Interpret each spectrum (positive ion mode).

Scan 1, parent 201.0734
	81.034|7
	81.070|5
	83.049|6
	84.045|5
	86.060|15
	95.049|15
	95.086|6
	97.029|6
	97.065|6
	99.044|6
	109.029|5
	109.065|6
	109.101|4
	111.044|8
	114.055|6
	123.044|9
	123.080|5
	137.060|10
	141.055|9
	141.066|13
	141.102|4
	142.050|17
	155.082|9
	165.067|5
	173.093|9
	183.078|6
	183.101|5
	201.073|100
Ion formula probably C7H14NaO5+. This scan alone may not settle the call. Retention time: 0.9 min.

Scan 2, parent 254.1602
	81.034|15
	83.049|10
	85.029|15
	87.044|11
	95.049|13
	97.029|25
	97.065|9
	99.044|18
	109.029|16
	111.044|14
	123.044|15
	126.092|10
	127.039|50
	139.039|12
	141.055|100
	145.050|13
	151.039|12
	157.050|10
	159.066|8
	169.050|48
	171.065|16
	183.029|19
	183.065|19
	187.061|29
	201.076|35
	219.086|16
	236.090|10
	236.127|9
Ion C10H24NO6+, likely [M+NH4]+ of C10H20O6; structure open. This scan alone may not settle the call. Confidence 0.86. Retention time: 0.9 min.
Assigned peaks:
81.034: C5H5O+
83.049: C5H7O+
85.029: C4H5O2+
87.044: C4H7O2+
95.049: C6H7O+
97.029: C5H5O2+
97.065: C6H9O+
99.044: C5H7O2+
109.029: C6H5O2+
111.044: C6H7O2+
123.044: C7H7O2+
127.039: C6H7O3+
139.039: C7H7O3+
141.055: C7H9O3+
159.066: C7H11O4+ (C3H13NO2 lost)

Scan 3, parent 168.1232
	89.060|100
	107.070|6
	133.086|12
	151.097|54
Likely Triethylene glycol, OCCOCCOCCO (C6H14O4, [M+NH4]+). Likely class: Organooxygen compounds. Confidence 0.81. Retention time: 0.9 min.
Candidates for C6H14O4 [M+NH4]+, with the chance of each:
81% Triethylene glycol, OCCOCCOCCO
19% none of these
Assigned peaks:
89.060: C4H9O2+ from *CCOCCO
107.070: C4H11O3+ from *OCCOCCO
133.086: C6H13O3+ (H2O + NH3 lost)
151.097: C6H15O4+ (NH3 lost)

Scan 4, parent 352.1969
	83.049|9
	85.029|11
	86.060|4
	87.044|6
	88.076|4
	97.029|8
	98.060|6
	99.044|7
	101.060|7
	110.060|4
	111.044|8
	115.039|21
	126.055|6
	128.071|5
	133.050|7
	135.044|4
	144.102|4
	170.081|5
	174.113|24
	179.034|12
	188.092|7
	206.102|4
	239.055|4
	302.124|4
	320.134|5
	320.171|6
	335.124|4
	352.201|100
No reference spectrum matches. Formula: undetermined. Losses from the precursor: CH4O to 320.171. Fragments with one fitting formula: 174.113 C8H16NO3+, 144.102 C7H14NO2+, 133.050 C5H9O4+, 128.071 C6H10NO2+, 126.055 C6H8NO2+, 115.039 C5H7O3+, 111.044 C6H7O2+, 110.060 C6H8NO+, 101.060 C5H9O2+, 99.044 C5H7O2+, 98.060 C5H8NO+, 97.029 C5H5O2+, 88.076 C4H10NO+, 87.044 C4H7O2+, 86.060 C4H8NO+, 85.029 C4H5O2+, 83.049 C5H7O+. Retention time: 1.0 min.

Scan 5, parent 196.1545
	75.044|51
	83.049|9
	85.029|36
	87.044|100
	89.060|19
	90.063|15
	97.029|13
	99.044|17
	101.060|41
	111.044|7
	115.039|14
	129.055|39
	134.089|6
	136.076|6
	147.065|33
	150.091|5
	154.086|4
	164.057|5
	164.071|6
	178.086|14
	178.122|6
Ion C8H22NO4+, likely [M+NH4]+ of C8H18O4; structure open. Confidence 0.85. Retention time: 1.0 min.
Assigned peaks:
75.044: C3H7O2+
83.049: C5H7O+
85.029: C4H5O2+
87.044: C4H7O2+
89.060: C4H9O2+
99.044: C5H7O2+ (C3H15NO2 lost)
101.060: C5H9O2+ (C3H13NO2 lost)

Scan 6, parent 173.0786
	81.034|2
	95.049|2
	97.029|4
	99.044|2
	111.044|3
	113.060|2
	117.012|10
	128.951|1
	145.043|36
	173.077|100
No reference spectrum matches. Formula: undetermined. Fragments with one fitting formula: 99.044 C5H7O2+, 97.029 C5H5O2+. Retention time: 1.0 min.

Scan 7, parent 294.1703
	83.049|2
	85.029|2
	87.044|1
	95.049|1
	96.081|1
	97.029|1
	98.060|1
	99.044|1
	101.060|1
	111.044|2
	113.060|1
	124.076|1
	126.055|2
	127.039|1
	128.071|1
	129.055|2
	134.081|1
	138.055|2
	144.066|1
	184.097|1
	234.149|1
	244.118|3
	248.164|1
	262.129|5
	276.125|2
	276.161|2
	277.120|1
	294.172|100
Ion formula probably C16H24NO4+. Confidence 0.83. Retention time: 1.0 min.
Assigned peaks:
83.049: C5H7O+
85.029: C4H5O2+
87.044: C4H7O2+
95.049: C6H7O+
96.081: C6H10N+
97.029: C5H5O2+
98.060: C5H8NO+
99.044: C5H7O2+
101.060: C5H9O2+
111.044: C6H7O2+
113.060: C6H9O2+
124.076: C7H10NO+
126.055: C6H8NO2+
127.039: C6H7O3+
128.071: C6H10NO2+
129.055: C6H9O3+
134.081: C5H12NO3+
138.055: C7H8NO2+
144.066: C6H10NO3+
184.097: C9H14NO3+
234.149: C14H20NO2+ (C2H4O2 lost)
248.164: C15H22NO2+ (CH2O2 lost)
294.172: C16H24NO4+ precursor

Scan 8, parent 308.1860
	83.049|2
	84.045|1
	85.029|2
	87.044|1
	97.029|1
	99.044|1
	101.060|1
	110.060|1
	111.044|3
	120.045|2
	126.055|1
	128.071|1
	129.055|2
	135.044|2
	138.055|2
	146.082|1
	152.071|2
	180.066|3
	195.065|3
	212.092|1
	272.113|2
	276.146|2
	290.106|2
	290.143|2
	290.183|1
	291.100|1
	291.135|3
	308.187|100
Ion C17H26NO4+, likely [M+H]+ of C17H25NO4; structure open. This scan alone may not settle the call. Confidence 0.72. Retention time: 1.1 min.
Assigned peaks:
83.049: C5H7O+
84.045: C4H6NO+
85.029: C4H5O2+
87.044: C4H7O2+
97.029: C5H5O2+
99.044: C5H7O2+
101.060: C5H9O2+
110.060: C6H8NO+
111.044: C6H7O2+
120.045: C7H6NO+
126.055: C6H8NO2+
128.071: C6H10NO2+
129.055: C6H9O3+
135.044: C8H7O2+
138.055: C7H8NO2+
146.082: C6H12NO3+
152.071: C8H10NO2+
180.066: C9H10NO3+
195.065: C10H11O4+
212.092: C10H14NO4+ (C7H12 lost)
308.187: C17H26NO4+ precursor

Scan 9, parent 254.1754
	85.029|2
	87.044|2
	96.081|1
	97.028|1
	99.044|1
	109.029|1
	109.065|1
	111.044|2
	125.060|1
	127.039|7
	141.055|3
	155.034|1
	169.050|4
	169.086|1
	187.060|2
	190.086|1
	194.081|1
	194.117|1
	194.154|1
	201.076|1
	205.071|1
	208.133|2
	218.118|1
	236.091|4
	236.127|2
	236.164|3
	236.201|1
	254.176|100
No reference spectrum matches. Formula: undetermined. Losses from the precursor: H2O to 236.164, C2H6O to 208.133, C2H4O2 to 194.154. Fragments with one fitting formula: 169.086 C9H13O3+, 141.055 C7H9O3+, 127.039 C6H7O3+, 125.060 C7H9O2+, 111.044 C6H7O2+, 109.065 C7H9O+, 109.029 C6H5O2+, 99.044 C5H7O2+, 97.028 C5H5O2+, 96.081 C6H10N+, 87.044 C4H7O2+, 85.029 C4H5O2+. Retention time: 1.1 min.

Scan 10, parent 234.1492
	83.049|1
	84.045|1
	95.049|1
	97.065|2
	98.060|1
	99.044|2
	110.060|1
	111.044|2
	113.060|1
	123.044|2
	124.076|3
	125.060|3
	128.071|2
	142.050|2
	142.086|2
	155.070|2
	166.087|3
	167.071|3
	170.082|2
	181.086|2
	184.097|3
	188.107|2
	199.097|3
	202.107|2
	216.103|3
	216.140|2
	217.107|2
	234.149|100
Ion formula probably C14H20NO2+. This scan alone may not settle the call. Confidence 0.88. Retention time: 1.1 min.
Assigned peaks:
83.049: C5H7O+
84.045: C4H6NO+
95.049: C6H7O+
97.065: C6H9O+
98.060: C5H8NO+
99.044: C5H7O2+
110.060: C6H8NO+
111.044: C6H7O2+
113.060: C6H9O2+
123.044: C7H7O2+
124.076: C7H10NO+
125.060: C7H9O2+
128.071: C6H10NO2+
142.086: C7H12NO2+ (C7H8 lost)
166.087: C9H12NO2+ (C5H8 lost)
188.107: C12H14NO+ (C2H6O lost)
234.149: C14H20NO2+ precursor

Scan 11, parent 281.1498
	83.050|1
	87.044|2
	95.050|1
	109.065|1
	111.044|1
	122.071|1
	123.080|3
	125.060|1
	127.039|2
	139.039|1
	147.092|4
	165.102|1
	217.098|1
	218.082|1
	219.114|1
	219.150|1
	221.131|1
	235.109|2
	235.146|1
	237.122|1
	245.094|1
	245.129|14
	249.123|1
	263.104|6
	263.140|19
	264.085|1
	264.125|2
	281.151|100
Ion formula probably C14H21N2O4+. Confidence 0.54. Retention time: 1.1 min.
Assigned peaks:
83.050: C5H7O+
87.044: C4H7O2+
95.050: C6H7O+
109.065: C7H9O+
111.044: C6H7O2+
125.060: C7H9O2+
127.039: C6H7O3+
139.039: C7H7O3+
147.092: C9H11N2+
165.102: C9H13N2O+
217.098: C12H13N2O2+ (C2H8O2 lost)
218.082: C12H12NO3+ (C2H9NO lost)
219.150: C13H19N2O+ (CH2O3 lost)
235.109: C12H15N2O3+ (C2H6O lost)
245.129: C14H17N2O2+ (2 H2O lost)
263.140: C14H19N2O3+ (H2O lost)
281.151: C14H21N2O4+ precursor

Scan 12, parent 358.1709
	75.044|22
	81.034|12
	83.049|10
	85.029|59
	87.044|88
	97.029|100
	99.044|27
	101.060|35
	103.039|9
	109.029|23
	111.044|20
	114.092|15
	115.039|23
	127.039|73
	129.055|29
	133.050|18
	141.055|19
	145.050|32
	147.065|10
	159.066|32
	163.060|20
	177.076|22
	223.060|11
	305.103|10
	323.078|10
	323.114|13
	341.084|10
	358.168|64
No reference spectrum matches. Formula: undetermined. Fragments with one fitting formula: 163.060 C6H11O5+, 147.065 C6H11O4+, 145.050 C6H9O4+, 141.055 C7H9O3+, 133.050 C5H9O4+, 129.055 C6H9O3+, 127.039 C6H7O3+, 115.039 C5H7O3+, 114.092 C6H12NO+, 111.044 C6H7O2+, 109.029 C6H5O2+, 103.039 C4H7O3+, 101.060 C5H9O2+, 99.044 C5H7O2+, 97.029 C5H5O2+, 87.044 C4H7O2+, 85.029 C4H5O2+, 83.049 C5H7O+, 81.034 C5H5O+, 75.044 C3H7O2+. Retention time: 1.2 min.

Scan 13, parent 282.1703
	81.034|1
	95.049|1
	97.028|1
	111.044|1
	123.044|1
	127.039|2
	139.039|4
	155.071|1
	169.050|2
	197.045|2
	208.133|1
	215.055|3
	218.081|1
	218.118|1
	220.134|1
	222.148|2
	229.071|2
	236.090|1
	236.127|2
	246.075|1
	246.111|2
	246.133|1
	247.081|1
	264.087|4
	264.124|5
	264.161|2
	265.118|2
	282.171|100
Ion formula probably C15H24NO4+. Retention time: 1.2 min.

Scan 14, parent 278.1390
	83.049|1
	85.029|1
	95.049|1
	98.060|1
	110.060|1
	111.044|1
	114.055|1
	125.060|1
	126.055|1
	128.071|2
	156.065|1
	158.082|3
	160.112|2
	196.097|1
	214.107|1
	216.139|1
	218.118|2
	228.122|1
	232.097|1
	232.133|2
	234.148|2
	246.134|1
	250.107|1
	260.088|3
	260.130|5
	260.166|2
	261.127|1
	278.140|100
The ion is C15H20NO4+. Confidence 1.00. Retention time: 1.2 min.
Assigned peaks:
83.049: C5H7O+
85.029: C4H5O2+
95.049: C6H7O+
98.060: C5H8NO+
110.060: C6H8NO+
111.044: C6H7O2+
114.055: C5H8NO2+
125.060: C7H9O2+
126.055: C6H8NO2+
128.071: C6H10NO2+
156.065: C7H10NO3+
158.082: C7H12NO3+
160.112: C11H14N+
196.097: C10H14NO3+ (C5H6O lost)
214.107: C10H16NO4+ (C5H4 lost)
216.139: C14H18NO+ (CH2O3 lost)
218.118: C13H16NO2+ (C2H4O2 lost)
232.097: C13H14NO3+ (C2H6O lost)
232.133: C14H18NO2+ (CH2O2 lost)
250.107: C13H16NO4+ (C2H4 lost)
278.140: C15H20NO4+ precursor

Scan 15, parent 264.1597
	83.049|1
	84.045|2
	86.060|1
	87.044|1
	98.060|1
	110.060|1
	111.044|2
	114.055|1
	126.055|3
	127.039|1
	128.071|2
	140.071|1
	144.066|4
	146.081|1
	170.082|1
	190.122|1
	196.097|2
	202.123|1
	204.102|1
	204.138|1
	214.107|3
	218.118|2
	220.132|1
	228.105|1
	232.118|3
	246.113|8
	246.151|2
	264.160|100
The ion is C15H22NO3+. Confidence 0.91. Retention time: 1.2 min.
Assigned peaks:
83.049: C5H7O+
84.045: C4H6NO+
86.060: C4H8NO+
87.044: C4H7O2+
98.060: C5H8NO+
110.060: C6H8NO+
111.044: C6H7O2+
114.055: C5H8NO2+
126.055: C6H8NO2+
127.039: C6H7O3+
128.071: C6H10NO2+
140.071: C7H10NO2+
144.066: C6H10NO3+
146.081: C6H12NO3+
170.082: C8H12NO3+ (C7H10 lost)
190.122: C12H16NO+ (C3H6O2 lost)
196.097: C10H14NO3+ (C5H8 lost)
202.123: C13H16NO+ (C2H6O2 lost)
204.102: C12H14NO2+ (C3H8O lost)
204.138: C13H18NO+ (C2H4O2 lost)
218.118: C13H16NO2+ (C2H6O lost)
264.160: C15H22NO3+ precursor

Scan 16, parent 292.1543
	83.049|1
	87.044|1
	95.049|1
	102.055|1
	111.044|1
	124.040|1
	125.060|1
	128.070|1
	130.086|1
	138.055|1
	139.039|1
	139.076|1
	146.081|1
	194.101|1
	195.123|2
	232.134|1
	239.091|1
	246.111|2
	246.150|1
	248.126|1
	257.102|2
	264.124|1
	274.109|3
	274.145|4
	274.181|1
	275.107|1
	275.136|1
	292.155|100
Ion C16H22NO4+, likely [M+H]+ of C16H21NO4; structure open. Confidence 0.71. Retention time: 1.2 min.
Candidates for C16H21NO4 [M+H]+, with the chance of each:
29% 4-cyano-4-(3,4-dimethoxyphenyl)-5-methylhexanoic acid, COc1ccc(C(C#N)(CCC(=O)O)C(C)C)cc1OC
71% none of these
Assigned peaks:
83.049: C5H7O+
87.044: C4H7O2+
95.049: C6H7O+
102.055: C4H8NO2+
111.044: C6H7O2+
124.040: C6H6NO2+
125.060: C7H9O2+
128.070: C6H10NO2+
130.086: C6H12NO2+
138.055: C7H8NO2+
139.039: C7H7O3+
139.076: C8H11O2+
146.081: C6H12NO3+
232.134: C14H18NO2+ (C2H4O2 lost)
246.150: C15H20NO2+ (CH2O2 lost)
264.124: C14H18NO4+ (C2H4 lost)
274.145: C16H20NO3+ (H2O lost)
292.155: C16H22NO4+ precursor

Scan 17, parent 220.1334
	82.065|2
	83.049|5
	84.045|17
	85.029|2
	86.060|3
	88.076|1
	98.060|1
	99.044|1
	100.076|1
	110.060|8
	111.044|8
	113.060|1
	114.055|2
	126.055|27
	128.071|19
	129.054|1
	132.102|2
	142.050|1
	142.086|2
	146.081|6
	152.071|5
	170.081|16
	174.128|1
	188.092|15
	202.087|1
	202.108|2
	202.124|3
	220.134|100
Ion C13H18NO2+, likely [M+H]+ of C13H17NO2; structure open. Confidence 0.80. Retention time: 1.2 min.
Assigned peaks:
82.065: C5H8N+
83.049: C5H7O+
84.045: C4H6NO+
85.029: C4H5O2+
86.060: C4H8NO+
88.076: C4H10NO+
98.060: C5H8NO+
99.044: C5H7O2+
100.076: C5H10NO+
110.060: C6H8NO+
111.044: C6H7O2+
113.060: C6H9O2+
114.055: C5H8NO2+
126.055: C6H8NO2+ (C7H10 lost)
128.071: C6H10NO2+ (C7H8 lost)
132.102: C6H14NO2+ (C7H4 lost)
142.086: C7H12NO2+ (C6H6 lost)
152.071: C8H10NO2+ (C5H8 lost)
174.128: C12H16N+ (CH2O2 lost)
220.134: C13H18NO2+ precursor

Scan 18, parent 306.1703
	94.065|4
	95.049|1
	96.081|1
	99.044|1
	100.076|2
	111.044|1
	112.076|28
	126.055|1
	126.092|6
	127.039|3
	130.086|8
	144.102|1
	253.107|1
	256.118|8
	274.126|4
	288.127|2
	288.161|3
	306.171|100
Ion formula probably C17H24NO4+. Confidence 0.69. Retention time: 1.2 min.
Assigned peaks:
94.065: C6H8N+
95.049: C6H7O+
96.081: C6H10N+
99.044: C5H7O2+
100.076: C5H10NO+
111.044: C6H7O2+
112.076: C6H10NO+
126.055: C6H8NO2+
126.092: C7H12NO+
127.039: C6H7O3+
130.086: C6H12NO2+
144.102: C7H14NO2+
306.171: C17H24NO4+ precursor

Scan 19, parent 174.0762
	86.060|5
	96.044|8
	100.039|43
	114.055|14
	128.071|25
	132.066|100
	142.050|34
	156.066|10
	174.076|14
Ion C7H12NO4+, likely [M+H]+ of C7H11NO4; structure open. Confidence 0.90. Retention time: 1.2 min.
Assigned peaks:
86.060: C4H8NO+ (C3H4O3 lost)
96.044: C5H6NO+ (C2H6O3 lost)
100.039: C4H6NO2+ (C3H6O2 lost)
114.055: C5H8NO2+ (C2H4O2 lost)
128.071: C6H10NO2+ (CH2O2 lost)
132.066: C5H10NO3+ (C2H2O lost)
142.050: C6H8NO3+ (CH4O lost)
156.066: C7H10NO3+ (H2O lost)
174.076: C7H12NO4+ precursor

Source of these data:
Source given for the study: environmental samples
Acquired on: Q Exactive
Preparation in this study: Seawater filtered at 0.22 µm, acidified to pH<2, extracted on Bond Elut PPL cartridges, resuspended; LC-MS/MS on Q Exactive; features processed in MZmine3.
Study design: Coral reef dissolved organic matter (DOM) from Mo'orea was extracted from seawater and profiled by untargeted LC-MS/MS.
Setting: coral reef, Mo'orea
Method: Q Exactive LC-MS/MS, PPL extract
Material: seawater DOM (PPL extract)
Title: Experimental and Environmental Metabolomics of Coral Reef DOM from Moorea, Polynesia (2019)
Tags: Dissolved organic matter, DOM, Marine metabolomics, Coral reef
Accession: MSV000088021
